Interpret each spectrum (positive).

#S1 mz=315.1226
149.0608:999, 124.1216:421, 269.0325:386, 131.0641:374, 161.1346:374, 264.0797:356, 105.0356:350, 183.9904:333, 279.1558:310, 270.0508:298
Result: Tentative composition C18H19O5+. Some main peaks are unassigned, so the spectrum may be mixed. RT = 1.2 min

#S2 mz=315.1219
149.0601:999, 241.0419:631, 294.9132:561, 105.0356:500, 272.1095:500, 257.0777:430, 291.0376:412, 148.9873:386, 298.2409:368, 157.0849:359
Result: Tentatively Diethylene glycol dibenzoate, O=C(OCCOCCOC(=O)c1ccccc1)c1ccccc1 (C18H18O5, [M+H]+). Some main peaks are unassigned, so the spectrum may be mixed. RT = 1.3 min

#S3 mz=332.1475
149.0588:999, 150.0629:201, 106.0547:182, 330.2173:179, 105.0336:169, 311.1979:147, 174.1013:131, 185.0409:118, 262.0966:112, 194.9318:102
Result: Tentatively Diethylene glycol dibenzoate, O=C(OCCOCCOC(=O)c1ccccc1)c1ccccc1 or a related isomer (C18H18O5, [M+NH4]+). RT = 1.3 min.
Structure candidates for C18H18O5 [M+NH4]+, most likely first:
- Diethylene glycol dibenzoate, O=C(OCCOCCOC(=O)c1ccccc1)c1ccccc1, p=44%
- none of these, p=56%
Assigned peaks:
- 262.0966 C18H14O2+•
- 149.0588 C9H9O2+
- 105.0336 C7H5O+

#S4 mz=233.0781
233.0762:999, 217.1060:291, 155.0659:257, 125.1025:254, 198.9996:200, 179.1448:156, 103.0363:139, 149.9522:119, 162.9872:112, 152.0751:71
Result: Tentative composition C11H14NaO4+. Another ion of the same compound would help confirm this. Some main peaks are unassigned, so the spectrum may be mixed. RT = 1.3 min

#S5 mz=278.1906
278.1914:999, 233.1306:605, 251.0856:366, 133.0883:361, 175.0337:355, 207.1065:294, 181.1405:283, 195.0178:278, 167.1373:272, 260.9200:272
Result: Tentative composition C20H24N+. Some main peaks are unassigned, so the spectrum may be mixed. RT = 1.4 min

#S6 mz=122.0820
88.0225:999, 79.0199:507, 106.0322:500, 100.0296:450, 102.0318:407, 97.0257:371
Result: Tentative composition C4H12NO3+. A better scan would help confirm this. Some main peaks are unassigned, so the spectrum may be mixed. RT = 1.4 min

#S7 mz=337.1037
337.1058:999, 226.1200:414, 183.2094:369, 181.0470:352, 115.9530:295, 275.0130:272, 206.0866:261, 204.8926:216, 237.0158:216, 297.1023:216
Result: Tentative composition C18H18NaO5+. Another ion of the same compound would help confirm this. Some main peaks are unassigned, so the spectrum may be mixed. RT = 1.5 min

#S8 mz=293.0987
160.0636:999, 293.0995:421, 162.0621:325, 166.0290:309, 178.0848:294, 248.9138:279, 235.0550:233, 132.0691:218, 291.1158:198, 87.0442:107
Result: Tentatively EDTA, O=C(O)CN(CCN(CC(=O)O)CC(=O)O)CC(=O)O (C10H16N2O8, [M+H]+). RT = 1.5 min.
Structure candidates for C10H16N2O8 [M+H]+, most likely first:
- EDTA, O=C(O)CN(CCN(CC(=O)O)CC(=O)O)CC(=O)O, p=64%
- none of these, p=36%
Assigned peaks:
- 293.0995 C10H17N2O8+ (precursor)
- 235.0550 C7H11N2O7+ loss of C3H6O
- 160.0636 C9H8N2O+•
- 132.0691 C8H8N2+•
- 87.0442 C4H7O2+

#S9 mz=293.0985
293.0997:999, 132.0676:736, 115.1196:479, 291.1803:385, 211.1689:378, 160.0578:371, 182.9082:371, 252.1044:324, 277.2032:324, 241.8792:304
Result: Tentatively EDTA, O=C(O)CN(CCN(CC(=O)O)CC(=O)O)CC(=O)O (C10H16N2O8, [M+H]+). RT = 1.5 min

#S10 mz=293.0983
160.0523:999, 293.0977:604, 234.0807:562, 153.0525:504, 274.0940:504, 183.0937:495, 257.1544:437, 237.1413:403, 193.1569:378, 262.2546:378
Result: Composition C10H17N2O8+; not identified further. A better scan would help confirm this. Some main peaks are unassigned, so the spectrum may be mixed. RT = 1.5 min

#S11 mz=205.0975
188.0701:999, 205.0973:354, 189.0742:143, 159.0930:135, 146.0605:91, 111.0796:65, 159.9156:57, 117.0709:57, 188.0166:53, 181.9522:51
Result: [M+H]+ of C11H12N2O2, probably Tryptophan, NC(Cc1c[nH]c2ccccc12)C(=O)O. A better scan would help confirm this. RT = 1.5 min.
Structure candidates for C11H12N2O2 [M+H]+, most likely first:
- Tryptophan, NC(Cc1c[nH]c2ccccc12)C(=O)O, p=79%
- none of these, p=21%
Assigned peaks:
- 205.0973 C11H13N2O2+ (precursor)
- 188.0701 C11H10NO2+ loss of NH3
- 146.0605 C9H8NO+ loss of C2H5NO
- 117.0709 C9H9+ loss of C2H4N2O2
- 111.0796 C7H11O+ loss of C4H2N2O

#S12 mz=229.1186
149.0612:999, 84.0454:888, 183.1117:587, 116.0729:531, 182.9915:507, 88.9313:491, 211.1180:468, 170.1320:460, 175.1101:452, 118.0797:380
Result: Composition C10H17N2O4+; not identified further. A better scan would help confirm this. Some main peaks are unassigned, so the spectrum may be mixed. RT = 1.6 min

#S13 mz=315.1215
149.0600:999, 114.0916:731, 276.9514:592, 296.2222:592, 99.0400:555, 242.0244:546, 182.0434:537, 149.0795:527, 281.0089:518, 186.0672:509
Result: Tentative composition C18H19O5+. A better scan would help confirm this. Some main peaks are unassigned, so the spectrum may be mixed. RT = 1.6 min

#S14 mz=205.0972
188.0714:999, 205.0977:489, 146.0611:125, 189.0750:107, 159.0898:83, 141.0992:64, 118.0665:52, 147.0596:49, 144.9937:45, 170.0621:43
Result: [M+H]+ of C11H12N2O2, probably Tryptophan, NC(Cc1c[nH]c2ccccc12)C(=O)O. A better scan would help confirm this. RT = 1.6 min.
Structure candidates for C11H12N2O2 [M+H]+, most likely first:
- Tryptophan, NC(Cc1c[nH]c2ccccc12)C(=O)O, p=87%
- none of these, p=13%
Assigned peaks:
- 205.0977 C11H13N2O2+ (precursor)
- 188.0714 C11H10NO2+ loss of NH3
- 146.0611 C9H8NO+ loss of C2H5NO

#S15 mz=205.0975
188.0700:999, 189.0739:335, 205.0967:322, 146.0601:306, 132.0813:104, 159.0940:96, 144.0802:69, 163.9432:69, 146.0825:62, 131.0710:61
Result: [M+H]+ of C11H12N2O2, probably Tryptophan, NC(Cc1c[nH]c2ccccc12)C(=O)O. A better scan would help confirm this. RT = 1.6 min.
Structure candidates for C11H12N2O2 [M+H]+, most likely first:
- Tryptophan, NC(Cc1c[nH]c2ccccc12)C(=O)O, p=87%
- none of these, p=13%
Assigned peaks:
- 205.0967 C11H13N2O2+ (precursor)
- 188.0700 C11H10NO2+ loss of NH3
- 146.0601 C9H8NO+ loss of C2H5NO
- 144.0802 C10H10N+ loss of CH3NO2
- 132.0813 C9H10N+ (piece *Cc1c[nH]c2ccccc12)

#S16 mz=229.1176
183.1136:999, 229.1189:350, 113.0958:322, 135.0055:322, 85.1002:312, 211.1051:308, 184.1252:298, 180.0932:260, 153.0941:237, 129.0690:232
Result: Ion C10H17N2O4+, likely [M+H]+ of C10H16N2O4; structure open. A better scan would help confirm this. RT = 1.6 min.
Structure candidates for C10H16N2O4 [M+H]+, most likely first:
- Pyroglutamylvaline, CC(C)C(NC(=O)C1CCC(=O)N1)C(=O)O, p=34%
- none of these, p=66%
Assigned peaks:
- 229.1189 C10H17N2O4+ (precursor)
- 183.1136 C9H15N2O2+ loss of CH2O2
- 113.0958 C7H13O+
- 85.1002 C6H13+

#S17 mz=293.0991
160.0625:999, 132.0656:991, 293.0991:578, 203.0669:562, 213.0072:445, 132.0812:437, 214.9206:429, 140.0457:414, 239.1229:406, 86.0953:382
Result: Tentatively EDTA, O=C(O)CN(CCN(CC(=O)O)CC(=O)O)CC(=O)O or a related isomer (C10H16N2O8, [M+H]+). RT = 1.7 min

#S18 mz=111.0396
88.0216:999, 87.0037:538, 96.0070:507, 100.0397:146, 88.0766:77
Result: No formula scored well. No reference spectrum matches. RT = 1.7 min

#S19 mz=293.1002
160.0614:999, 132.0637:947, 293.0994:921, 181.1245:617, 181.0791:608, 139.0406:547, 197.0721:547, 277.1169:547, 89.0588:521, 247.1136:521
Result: Tentative composition C10H17N2O8+. A better scan would help confirm this. RT = 1.7 min

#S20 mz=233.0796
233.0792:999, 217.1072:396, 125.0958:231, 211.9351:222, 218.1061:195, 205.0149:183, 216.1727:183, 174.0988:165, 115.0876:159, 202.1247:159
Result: Tentative composition C11H14NaO4+. Another ion of the same compound would help confirm this. Some main peaks are unassigned, so the spectrum may be mixed. RT = 1.8 min

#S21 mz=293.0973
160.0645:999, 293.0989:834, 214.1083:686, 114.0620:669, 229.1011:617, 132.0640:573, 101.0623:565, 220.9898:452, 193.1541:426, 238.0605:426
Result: Tentative composition C10H17N2O8+. RT = 1.8 min

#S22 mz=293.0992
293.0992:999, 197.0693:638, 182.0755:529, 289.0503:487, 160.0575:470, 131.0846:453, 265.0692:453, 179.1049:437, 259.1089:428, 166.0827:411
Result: Tentative composition C10H17N2O8+. A better scan would help confirm this. RT = 1.8 min

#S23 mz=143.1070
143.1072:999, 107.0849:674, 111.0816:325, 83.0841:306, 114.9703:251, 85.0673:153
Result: Tentative composition C8H15O2+. A better scan would help confirm this. RT = 1.8 min

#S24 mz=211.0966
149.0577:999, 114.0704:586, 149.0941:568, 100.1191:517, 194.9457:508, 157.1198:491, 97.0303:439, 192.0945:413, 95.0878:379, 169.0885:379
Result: Composition C11H15O4+; not identified further. A better scan would help confirm this. Some main peaks are unassigned, so the spectrum may be mixed. RT = 1.8 min

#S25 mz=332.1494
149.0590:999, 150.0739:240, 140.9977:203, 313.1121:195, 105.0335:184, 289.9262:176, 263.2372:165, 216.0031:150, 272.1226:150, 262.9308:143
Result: Tentative composition C18H22NO5+. Some main peaks are unassigned, so the spectrum may be mixed. RT = 1.8 min

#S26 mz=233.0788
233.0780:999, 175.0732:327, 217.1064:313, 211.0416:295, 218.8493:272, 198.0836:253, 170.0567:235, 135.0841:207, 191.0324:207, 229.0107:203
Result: Losses from the precursor: C3H6 to 191.0324. No formula scored well. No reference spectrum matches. RT = 1.8 min

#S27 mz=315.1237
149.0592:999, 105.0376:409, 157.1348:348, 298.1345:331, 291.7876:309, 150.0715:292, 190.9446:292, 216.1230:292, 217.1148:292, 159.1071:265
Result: Tentative composition C18H19O5+. Another ion of the same compound would help confirm this. Some main peaks are unassigned, so the spectrum may be mixed. RT = 1.9 min

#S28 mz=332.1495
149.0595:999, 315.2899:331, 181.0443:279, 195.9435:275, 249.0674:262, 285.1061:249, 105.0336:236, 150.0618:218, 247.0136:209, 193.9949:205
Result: Tentative composition C18H22NO5+. Some main peaks are unassigned, so the spectrum may be mixed. RT = 1.9 min

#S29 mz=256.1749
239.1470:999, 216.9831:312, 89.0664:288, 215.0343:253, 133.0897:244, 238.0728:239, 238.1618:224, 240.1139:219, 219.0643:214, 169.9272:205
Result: Tentative composition C10H26NO6+. A better scan would help confirm this. Some main peaks are unassigned, so the spectrum may be mixed. RT = 2.0 min

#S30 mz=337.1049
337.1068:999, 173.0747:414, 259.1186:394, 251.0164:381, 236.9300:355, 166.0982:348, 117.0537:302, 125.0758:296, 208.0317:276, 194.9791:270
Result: Tentative composition C18H18NaO5+. Another ion of the same compound would help confirm this. Some main peaks are unassigned, so the spectrum may be mixed. RT = 2.0 min

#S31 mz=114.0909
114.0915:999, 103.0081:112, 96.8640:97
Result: Composition C6H12NO+; not identified further. A better scan would help confirm this. RT = 2.1 min

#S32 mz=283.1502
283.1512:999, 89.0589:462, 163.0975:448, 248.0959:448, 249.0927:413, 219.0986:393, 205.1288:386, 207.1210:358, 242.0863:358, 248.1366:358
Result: Tentative composition C13H24NaO5+. This spectrum alone may not be enough to confirm it. RT = 2.1 min

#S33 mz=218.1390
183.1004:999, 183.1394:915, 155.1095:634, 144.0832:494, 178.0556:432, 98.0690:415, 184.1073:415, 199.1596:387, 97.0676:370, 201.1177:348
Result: Tentative composition C10H20NO4+. Some main peaks are unassigned, so the spectrum may be mixed. RT = 2.1 min

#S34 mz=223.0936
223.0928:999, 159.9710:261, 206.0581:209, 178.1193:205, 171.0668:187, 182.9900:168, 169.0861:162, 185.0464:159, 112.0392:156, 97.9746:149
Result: Tentative composition C10H16NaO4+. A better scan would help confirm this. Some main peaks are unassigned, so the spectrum may be mixed. RT = 2.1 min

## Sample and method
Organism listed for the study: Homo sapiens
Instrument: maXis
Preparation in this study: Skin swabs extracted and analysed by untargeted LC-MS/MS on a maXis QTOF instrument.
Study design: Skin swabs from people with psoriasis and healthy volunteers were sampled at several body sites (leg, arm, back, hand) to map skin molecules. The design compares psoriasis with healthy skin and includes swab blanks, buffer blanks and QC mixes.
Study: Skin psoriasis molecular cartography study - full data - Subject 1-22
